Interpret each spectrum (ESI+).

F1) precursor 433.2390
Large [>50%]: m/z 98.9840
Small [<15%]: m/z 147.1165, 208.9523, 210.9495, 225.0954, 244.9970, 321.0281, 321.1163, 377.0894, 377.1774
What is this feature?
Formula candidates: C19H38NaO9+ 0.09. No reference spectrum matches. Observed at 825 s.

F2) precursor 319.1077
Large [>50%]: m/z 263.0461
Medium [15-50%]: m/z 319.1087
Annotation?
Best ion formula, uncertain: C16H16FN2O4+. A better scan would help confirm this. Observed at 828 s.
Peaks:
319.1087: C16H16FN2O4+ precursor
263.0461: C12H8FN2O4+ (loss of C4H8)

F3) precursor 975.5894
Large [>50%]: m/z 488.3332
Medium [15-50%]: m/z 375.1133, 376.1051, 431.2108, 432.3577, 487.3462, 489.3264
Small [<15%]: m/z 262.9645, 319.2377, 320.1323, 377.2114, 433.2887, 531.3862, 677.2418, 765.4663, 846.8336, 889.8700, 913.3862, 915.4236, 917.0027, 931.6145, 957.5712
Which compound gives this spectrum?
Best ion formula, uncertain: C58H87O8P2+. The selected precursor is its M+2 isotope peak. Observed at 834 s.

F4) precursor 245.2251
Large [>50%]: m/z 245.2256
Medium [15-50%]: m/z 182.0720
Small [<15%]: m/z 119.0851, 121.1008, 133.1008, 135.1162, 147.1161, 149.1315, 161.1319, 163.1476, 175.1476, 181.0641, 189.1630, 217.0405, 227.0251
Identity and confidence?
Best ion formula, uncertain: C18H29+. Observed at 842 s.

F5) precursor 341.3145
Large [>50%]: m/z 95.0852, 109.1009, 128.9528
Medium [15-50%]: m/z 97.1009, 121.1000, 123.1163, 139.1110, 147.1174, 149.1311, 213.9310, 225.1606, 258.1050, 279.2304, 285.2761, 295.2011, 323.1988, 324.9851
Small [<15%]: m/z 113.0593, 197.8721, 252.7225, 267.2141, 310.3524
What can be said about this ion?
By mass alone: 123.1163 C9H15+, 109.1009 C8H13+, 97.1009 C7H13+, 95.0852 C7H11+. Formula: undetermined. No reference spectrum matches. Observed at 854 s.

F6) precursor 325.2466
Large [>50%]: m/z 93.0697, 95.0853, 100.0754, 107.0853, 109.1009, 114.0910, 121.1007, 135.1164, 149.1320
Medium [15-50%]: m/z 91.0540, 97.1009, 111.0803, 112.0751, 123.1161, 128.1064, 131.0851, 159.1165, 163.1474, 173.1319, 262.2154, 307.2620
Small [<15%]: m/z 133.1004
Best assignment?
Best ion formula, uncertain: C18H33N2O3+. A better scan would help confirm this. Observed at 856 s.
Peaks:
262.2154: C17H28NO+ (loss of CH5NO2)
173.1319: C13H17+
163.1474: C12H19+
159.1165: C12H15+
149.1320: C11H17+
135.1164: C10H15+
133.1004: C10H13+
131.0851: C10H11+
128.1064: C7H14NO+
123.1161: C9H15+
121.1007: C9H13+
114.0910: C6H12NO+
112.0751: C6H10NO+
111.0803: C7H11O+
109.1009: C8H13+
107.0853: C8H11+
100.0754: C5H10NO+
97.1009: C7H13+
95.0853: C7H11+
93.0697: C7H9+
91.0540: C7H7+

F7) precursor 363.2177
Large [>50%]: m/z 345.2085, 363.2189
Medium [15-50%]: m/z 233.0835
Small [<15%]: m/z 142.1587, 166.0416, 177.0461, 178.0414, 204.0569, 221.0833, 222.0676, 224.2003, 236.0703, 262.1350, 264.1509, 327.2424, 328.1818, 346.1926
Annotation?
C21H32ClN2O+; most likely C21H31ClN2O as [M+H]+. No structure assigned. Observed at 858 s.
Peaks:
363.2189: C21H32ClN2O+ precursor
346.1926: C21H29ClNO+ (loss of NH3)
345.2085: C21H30ClN2+ (loss of H2O)
327.2424: C21H31N2O+ (loss of HCl)
264.1509: C16H23ClN+ (loss of C5H9NO)
233.0835: C13H14ClN2+
222.0676: C12H13ClNO+
204.0569: C12H11ClN+
178.0414: C10H9ClN+
142.1587: C9H20N+

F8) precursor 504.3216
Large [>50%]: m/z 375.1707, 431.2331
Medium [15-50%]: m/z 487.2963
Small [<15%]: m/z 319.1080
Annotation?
Best ion formula, uncertain: C29H47NO4P+. Observed at 860 s.
Peaks:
487.2963: C29H44O4P+ (loss of NH3)
431.2331: C25H36O4P+ (loss of C4H11N)
375.1707: C21H28O4P+
319.1080: C17H20O4P+
Ranked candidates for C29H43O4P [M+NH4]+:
CC(C)(C)c1cc2c(c(C(C)(C)C)c1)OP(=O)(O)Oc1c(cc(C(C)(C)C)cc1C(C)(C)C)C2, p=47%
something else, p=53%

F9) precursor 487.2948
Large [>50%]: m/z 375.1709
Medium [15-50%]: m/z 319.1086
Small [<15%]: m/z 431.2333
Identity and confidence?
[M+H]+ of C29H43O4P; best candidate, uncertain: CC(C)(C)c1cc2c(c(C(C)(C)C)c1)OP(=O)(O)Oc1c(cc(C(C)(C)C)cc1C(C)(C)C)C2. Class: Organic phosphoric acids and derivatives. Observed at 860 s.
Peaks:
431.2333: C25H36O4P+ (loss of C4H8)
375.1709: C21H28O4P+
319.1086: C17H20O4P+
Ranked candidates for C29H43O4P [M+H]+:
CC(C)(C)c1cc2c(c(C(C)(C)C)c1)OP(=O)(O)Oc1c(cc(C(C)(C)C)cc1C(C)(C)C)C2, p=54%
CC(C)(C)c1ccc2c(C(C)(C)C)c1Cc1c(C(C)(C)C)ccc(c1C(C)(C)C)OP(=O)(O)O2, p=4%
COP1(=O)Oc2c(cc(C(C)(C)C)cc2C(C)(C)C)-c2cc(C(C)(C)C)cc(C(C)(C)C)c2O1, p=4%
CC(C)(C)c1cc2c(c(C(C)(C)C)c1)Cc1c(cc(C(C)(C)C)cc1C(C)(C)C)OP(=O)(O)O2, p=4%
something else, p=34%

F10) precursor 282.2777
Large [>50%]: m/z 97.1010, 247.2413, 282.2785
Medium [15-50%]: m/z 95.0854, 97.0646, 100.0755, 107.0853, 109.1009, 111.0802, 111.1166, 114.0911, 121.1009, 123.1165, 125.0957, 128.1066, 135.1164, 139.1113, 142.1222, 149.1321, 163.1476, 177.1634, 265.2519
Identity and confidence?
A weak lead: FA 18:1 amide, C18H35NO, [M+H]+. Observed at 865 s.
Peaks:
282.2785: C18H36NO+ precursor
265.2519: C18H33O+ (loss of NH3)
247.2413: C18H31+ (loss of H2O + NH3)
149.1321: C11H17+
142.1222: C8H16NO+
139.1113: C9H15O+
135.1164: C10H15+
128.1066: C7H14NO+
125.0957: C8H13O+
123.1165: C9H15+
121.1009: C9H13+
114.0911: C6H12NO+
111.1166: C8H15+
111.0802: C7H11O+
109.1009: C8H13+
107.0853: C8H11+
100.0755: C5H10NO+
97.1010: C7H13+
97.0646: C6H9O+
95.0854: C7H11+

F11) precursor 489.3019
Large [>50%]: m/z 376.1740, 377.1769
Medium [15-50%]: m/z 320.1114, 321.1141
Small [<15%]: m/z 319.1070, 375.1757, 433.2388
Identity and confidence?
Best ion formula, uncertain: C29H44O4P+. The selected precursor is its M+2 isotope peak. Observed at 869 s.

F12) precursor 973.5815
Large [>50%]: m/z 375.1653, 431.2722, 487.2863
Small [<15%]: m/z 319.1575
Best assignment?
Best ion formula, uncertain: C58H87O8P2+. A better scan would help confirm this. Observed at 879 s.
Peaks:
319.1575: C15H29O3P2+
Ranked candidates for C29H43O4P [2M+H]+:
CC(C)(C)c1cc2c(c(C(C)(C)C)c1)OP(=O)(O)Oc1c(cc(C(C)(C)C)cc1C(C)(C)C)C2, p=30%
something else, p=70%

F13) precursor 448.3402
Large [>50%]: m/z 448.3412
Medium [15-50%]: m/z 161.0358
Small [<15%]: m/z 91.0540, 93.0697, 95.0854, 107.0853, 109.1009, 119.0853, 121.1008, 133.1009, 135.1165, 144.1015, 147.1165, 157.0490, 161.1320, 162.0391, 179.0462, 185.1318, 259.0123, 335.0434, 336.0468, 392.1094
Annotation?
Composition C27H46NO4+; not identified further. Observed at 883 s.
Peaks:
448.3412: C27H46NO4+ precursor
185.1318: C14H17+
161.1320: C12H17+
157.0490: C7H9O4+
147.1165: C11H15+
144.1015: C7H14NO2+
135.1165: C10H15+
133.1009: C10H13+
121.1008: C9H13+
119.0853: C9H11+
109.1009: C8H13+
107.0853: C8H11+
95.0854: C7H11+
93.0697: C7H9+
91.0540: C7H7+

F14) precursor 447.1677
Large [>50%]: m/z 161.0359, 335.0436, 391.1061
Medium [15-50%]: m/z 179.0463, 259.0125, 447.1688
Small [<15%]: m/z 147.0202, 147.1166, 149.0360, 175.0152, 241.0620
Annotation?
Losses from the precursor: C4H8 to 391.1061. Formula candidates: C20H33O7P2+ 0.43; C25H29NaO4P+ 0.08. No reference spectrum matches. Observed at 885 s.

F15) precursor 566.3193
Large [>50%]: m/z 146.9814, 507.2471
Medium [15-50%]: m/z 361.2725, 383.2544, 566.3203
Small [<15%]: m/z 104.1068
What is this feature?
Probably LPC 20:4, C28H50NO7P, as [M+Na]+. Observed at 894 s.
Peaks:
566.3203: C28H50NNaO7P+ precursor
507.2471: C25H41NaO7P+ (loss of C3H9N)
361.2725: C23H37O3+
146.9814: C2H5NaO4P+

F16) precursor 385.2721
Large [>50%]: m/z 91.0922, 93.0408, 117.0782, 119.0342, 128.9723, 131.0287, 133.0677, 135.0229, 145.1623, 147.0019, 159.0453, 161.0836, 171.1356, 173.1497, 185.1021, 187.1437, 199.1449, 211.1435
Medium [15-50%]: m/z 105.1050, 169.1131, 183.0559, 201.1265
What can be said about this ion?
Best ion formula, uncertain: C25H37O3+. Much of the strong signal is not assigned to this ion. Observed at 897 s.

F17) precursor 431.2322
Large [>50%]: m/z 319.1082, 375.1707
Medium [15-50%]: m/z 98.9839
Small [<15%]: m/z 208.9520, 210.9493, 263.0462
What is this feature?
Losses from the precursor: C4H8 to 375.1707. Formula candidates: C25H36O4P+ 0.30. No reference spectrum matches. Observed at 905 s.

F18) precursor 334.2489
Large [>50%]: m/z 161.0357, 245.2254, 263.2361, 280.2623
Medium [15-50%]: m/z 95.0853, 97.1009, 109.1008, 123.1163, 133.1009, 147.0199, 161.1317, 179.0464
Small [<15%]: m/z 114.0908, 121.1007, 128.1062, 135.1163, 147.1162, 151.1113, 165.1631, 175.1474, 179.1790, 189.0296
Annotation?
By mass alone: 165.1631 C12H21+, 161.1317 C12H17+, 147.1162 C11H15+, 135.1163 C10H15+, 133.1009 C10H13+, 123.1163 C9H15+, 121.1007 C9H13+, 109.1008 C8H13+, 97.1009 C7H13+, 95.0853 C7H11+. Formula: undetermined. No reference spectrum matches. Observed at 912 s.

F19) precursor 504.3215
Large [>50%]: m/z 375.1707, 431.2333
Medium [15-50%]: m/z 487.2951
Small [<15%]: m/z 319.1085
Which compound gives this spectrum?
Best ion formula, uncertain: C29H47NO4P+. Observed at 920 s.
Peaks:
487.2951: C29H44O4P+ (loss of NH3)
431.2333: C25H36O4P+ (loss of C4H11N)
375.1707: C21H28O4P+
319.1085: C17H20O4P+
Ranked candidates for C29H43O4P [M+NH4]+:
CC(C)(C)c1cc2c(c(C(C)(C)C)c1)OP(=O)(O)Oc1c(cc(C(C)(C)C)cc1C(C)(C)C)C2, p=47%
something else, p=53%

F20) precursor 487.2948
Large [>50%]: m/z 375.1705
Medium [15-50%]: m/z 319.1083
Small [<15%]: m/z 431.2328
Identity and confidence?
[M+H]+ of C29H43O4P; best candidate, uncertain: CC(C)(C)c1cc2c(c(C(C)(C)C)c1)OP(=O)(O)Oc1c(cc(C(C)(C)C)cc1C(C)(C)C)C2. Class: Organic phosphoric acids and derivatives. Observed at 921 s.
Peaks:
431.2328: C25H36O4P+ (loss of C4H8)
375.1705: C21H28O4P+
319.1083: C17H20O4P+
Ranked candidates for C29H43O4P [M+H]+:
CC(C)(C)c1cc2c(c(C(C)(C)C)c1)OP(=O)(O)Oc1c(cc(C(C)(C)C)cc1C(C)(C)C)C2, p=54%
CC(C)(C)c1ccc2c(C(C)(C)C)c1Cc1c(C(C)(C)C)ccc(c1C(C)(C)C)OP(=O)(O)O2, p=4%
COP1(=O)Oc2c(cc(C(C)(C)C)cc2C(C)(C)C)-c2cc(C(C)(C)C)cc(C(C)(C)C)c2O1, p=4%
CC(C)(C)c1cc2c(c(C(C)(C)C)c1)Cc1c(cc(C(C)(C)C)cc1C(C)(C)C)OP(=O)(O)O2, p=4%
something else, p=34%

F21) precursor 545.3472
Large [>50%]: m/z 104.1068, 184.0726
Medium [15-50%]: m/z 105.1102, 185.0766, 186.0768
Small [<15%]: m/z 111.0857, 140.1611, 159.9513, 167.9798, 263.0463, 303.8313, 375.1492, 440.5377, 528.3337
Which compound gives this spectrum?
Best ion formula, uncertain: C31H50N2O4P+. This ion alone may not settle the call. Observed at 922 s.
Peaks:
263.0463: C13H12O4P+
184.0726: C5H15NO4P+
104.1068: C5H14NO+

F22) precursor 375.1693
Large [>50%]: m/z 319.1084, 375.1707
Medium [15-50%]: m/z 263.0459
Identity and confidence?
Best ion formula, uncertain: C21H28O4P+. May be an in-source fragment. Observed at 923 s.
Peaks:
375.1707: C21H28O4P+ precursor
319.1084: C17H20O4P+ (loss of C4H8)
263.0459: C13H12O4P+

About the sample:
Source: Mus musculus
MS platform: LTQ Orbitrap Velos
Material: brain cortex
Time: 1 days
Treatment: West Nile virus E218A mutant
Extract: MPLEx chloroform/methanol, lipid phase
Method: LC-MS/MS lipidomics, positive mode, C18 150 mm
Strain: C57BL/6J
Project: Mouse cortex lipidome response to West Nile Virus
Keywords: omics, lipidomics, WNV
